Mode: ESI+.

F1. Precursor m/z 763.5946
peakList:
  578.521: 69
  186.078: 202
  185.077: 327
  184.073: 999  # C5H15NO4P+
  125.000: 70  # C2H6O4P+
  86.097: 114  # C5H12N+
Result: Ion formula probably C41H84N2O8P+. RT 950 s.

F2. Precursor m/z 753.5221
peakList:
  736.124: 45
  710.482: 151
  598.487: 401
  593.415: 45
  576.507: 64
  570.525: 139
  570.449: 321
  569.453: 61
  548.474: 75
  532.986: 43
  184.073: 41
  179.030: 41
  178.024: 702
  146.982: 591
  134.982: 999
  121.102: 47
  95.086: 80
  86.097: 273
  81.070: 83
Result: Ion formula probably C40H76NNaO8P+. What was isolated is the M+1 isotope of that ion. RT 950 s.

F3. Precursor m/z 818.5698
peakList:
  602.523: 329
  184.073: 999  # C5H15NO4P+
  125.000: 46  # C2H6O4P+
  118.123: 166  # C6H16NO+
  109.101: 45  # C8H13+
  102.055: 60  # C4H8NO2+
  86.097: 162  # C5H12N+
  81.071: 62  # C6H9+
Result: Ion C47H81NO8P+, likely [M+H]+ of C47H80NO8P; structure open. Class: Glycerophospholipids. RT 951 s.

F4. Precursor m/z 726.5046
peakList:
  667.490: 398
  666.476: 50
  571.467: 357
  549.487: 126  # C33H66NaO4+
  543.497: 999
  542.490: 151
  178.024: 457  # C3H10NNaO4P+
  146.982: 417  # C2H5NaO4P+
  134.982: 718  # CH5NaO4P+
  86.097: 270  # C5H12N+
Result: Probably PC 30:1, C38H74NO8P, as [M+Na]+. This ion alone may not settle the call. RT 953 s.

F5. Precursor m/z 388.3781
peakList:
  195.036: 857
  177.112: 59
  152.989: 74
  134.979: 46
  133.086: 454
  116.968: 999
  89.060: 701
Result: Small ions: 133.086 C6H13O3+, 89.060 C4H9O2+. RT 953 s.

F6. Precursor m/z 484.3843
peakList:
  327.201: 44
  239.149: 42  # C10H23O6+
  177.112: 220  # C8H17O4+
  141.164: 52  # C10H21+
  133.086: 662  # C6H13O3+
  117.091: 47  # C6H13O2+
  107.070: 48  # C4H11O3+
  99.117: 64  # C7H15+
  89.060: 999  # C4H9O2+
  85.102: 381  # C6H13+
  83.086: 82  # C6H11+
Result: [M+NH4]+ of C24H50O8; a weak lead is CCCCCCCCCCOCCOCCOCCOCCOCCOCCOCCO or something close to it. Class: Organooxygen compounds. RT 955 s.
Candidates for C24H50O8 [M+NH4]+, with the chance of each: CCCCCCCCCCOCCOCCOCCOCCOCCOCCOCCO, p=53%; something else, p=47%

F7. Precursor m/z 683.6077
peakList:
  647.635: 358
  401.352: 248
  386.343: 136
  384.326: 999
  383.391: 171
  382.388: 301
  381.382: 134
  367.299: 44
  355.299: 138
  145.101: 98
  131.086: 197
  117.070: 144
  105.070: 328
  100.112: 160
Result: Precursor loses HCl to 647.635. Small ions: 131.086 C10H11+, 117.070 C9H9+, 105.070 C8H9+, 100.112 C6H14N+. RT 961 s.

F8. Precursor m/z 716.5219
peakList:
  575.502: 999
  265.252: 65
  237.220: 59
  184.073: 428  # C5H15NO4P+
  135.117: 101  # C10H15+
  123.117: 82  # C9H15+
  121.101: 95  # C9H13+
  109.101: 116  # C8H13+
  97.102: 133  # C7H13+
  95.086: 215  # C7H11+
  86.097: 62  # C5H12N+
  83.086: 84  # C6H11+
  81.071: 181  # C6H9+
Result: Composition C39H75NO8P+; not identified further. Class: Glycerophospholipids. RT 961 s.

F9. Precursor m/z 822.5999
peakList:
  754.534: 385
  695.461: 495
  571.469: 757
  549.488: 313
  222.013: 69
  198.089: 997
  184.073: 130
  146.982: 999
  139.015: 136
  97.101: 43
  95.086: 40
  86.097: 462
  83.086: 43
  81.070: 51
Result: Ion formula probably C47H85NO8P+. RT 963 s.

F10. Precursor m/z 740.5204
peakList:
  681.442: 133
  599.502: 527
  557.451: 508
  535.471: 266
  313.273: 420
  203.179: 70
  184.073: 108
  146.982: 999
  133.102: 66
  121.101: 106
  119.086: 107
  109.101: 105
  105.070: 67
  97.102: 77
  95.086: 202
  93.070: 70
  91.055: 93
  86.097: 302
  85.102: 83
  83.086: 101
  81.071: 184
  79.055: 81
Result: Ion formula probably C41H75NO8P+. RT 965 s.

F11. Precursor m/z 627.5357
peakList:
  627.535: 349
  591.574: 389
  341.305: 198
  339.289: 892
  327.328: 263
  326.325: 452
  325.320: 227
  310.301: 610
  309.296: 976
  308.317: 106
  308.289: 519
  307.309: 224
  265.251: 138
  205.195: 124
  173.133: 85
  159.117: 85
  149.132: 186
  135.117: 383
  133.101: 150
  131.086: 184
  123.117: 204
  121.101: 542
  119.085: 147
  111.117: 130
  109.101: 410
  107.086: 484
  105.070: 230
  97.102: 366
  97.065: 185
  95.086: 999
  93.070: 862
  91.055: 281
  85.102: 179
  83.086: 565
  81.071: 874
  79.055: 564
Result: Small ions: 173.133 C13H17+, 133.101 C10H13+, 131.086 C10H11+, 123.117 C9H15+, 121.101 C9H13+, 111.117 C8H15+, 109.101 C8H13+, 107.086 C8H11+, 105.070 C8H9+, 97.102 C7H13+, 97.065 C6H9O+, 95.086 C7H11+, 93.070 C7H9+, 91.055 C7H7+, 85.102 C6H13+, 83.086 C6H11+, 81.071 C6H9+, 79.055 C6H7+. RT 969 s.

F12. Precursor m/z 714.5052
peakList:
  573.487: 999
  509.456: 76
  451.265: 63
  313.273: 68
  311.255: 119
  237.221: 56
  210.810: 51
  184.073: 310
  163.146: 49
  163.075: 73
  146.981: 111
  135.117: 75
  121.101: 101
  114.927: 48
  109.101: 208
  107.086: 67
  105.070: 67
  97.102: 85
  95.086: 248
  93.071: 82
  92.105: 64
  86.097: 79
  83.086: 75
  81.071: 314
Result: Composition C39H73NO8P+; not identified further. RT 970 s.

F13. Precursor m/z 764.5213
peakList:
  623.503: 999
  339.289: 424
  337.272: 75
  313.276: 52
  265.251: 67
  239.236: 59
  201.164: 78  # C15H21+
  186.078: 95
  185.077: 144
  184.073: 381  # C5H15NO4P+
  149.132: 69  # C11H17+
  145.101: 106  # C11H13+
  135.117: 111  # C10H15+
  133.101: 83  # C10H13+
  131.085: 165  # C10H11+
  129.070: 65  # C10H9+
  123.116: 74  # C9H15+
  121.101: 169  # C9H13+
  119.086: 144  # C9H11+
  117.070: 176  # C9H9+
  109.101: 167  # C8H13+
  107.086: 108  # C8H11+
  105.070: 154  # C8H9+
  97.102: 140  # C7H13+
  95.086: 375  # C7H11+
  93.070: 228  # C7H9+
  91.055: 232  # C7H7+
  86.097: 68  # C5H12N+
  85.102: 63  # C6H13+
  83.086: 134  # C6H11+
  81.070: 248  # C6H9+
  79.055: 181  # C6H7+
Result: Composition C43H75NO8P+; not identified further. Class: Glycerophospholipids. RT 972 s.

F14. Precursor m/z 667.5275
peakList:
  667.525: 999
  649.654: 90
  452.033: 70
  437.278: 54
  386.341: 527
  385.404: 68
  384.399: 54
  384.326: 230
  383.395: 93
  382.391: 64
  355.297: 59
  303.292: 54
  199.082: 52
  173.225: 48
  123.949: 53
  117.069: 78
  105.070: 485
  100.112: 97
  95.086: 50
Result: Small ions: 105.070 C8H9+, 100.112 C6H14N+, 95.086 C7H11+. RT 974 s.

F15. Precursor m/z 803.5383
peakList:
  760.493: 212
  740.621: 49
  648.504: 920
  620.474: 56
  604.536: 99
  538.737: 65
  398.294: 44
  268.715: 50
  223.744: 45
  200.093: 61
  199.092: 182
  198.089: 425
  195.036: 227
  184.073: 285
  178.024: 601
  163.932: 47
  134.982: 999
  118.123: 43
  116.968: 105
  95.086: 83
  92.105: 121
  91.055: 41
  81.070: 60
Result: Small ions: 95.086 C7H11+, 81.070 C6H9+. RT 977 s.

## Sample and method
Source: Homo sapiens
Mass spectrometer: Exactive (Thermo Scientific)
This injection: extract: chloroform/methanol; strain: HepG2; material: hepatoma cells; treatment: untreated control
Dataset: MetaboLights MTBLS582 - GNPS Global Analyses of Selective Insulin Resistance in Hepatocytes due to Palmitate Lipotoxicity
Tags: Homo sapiens
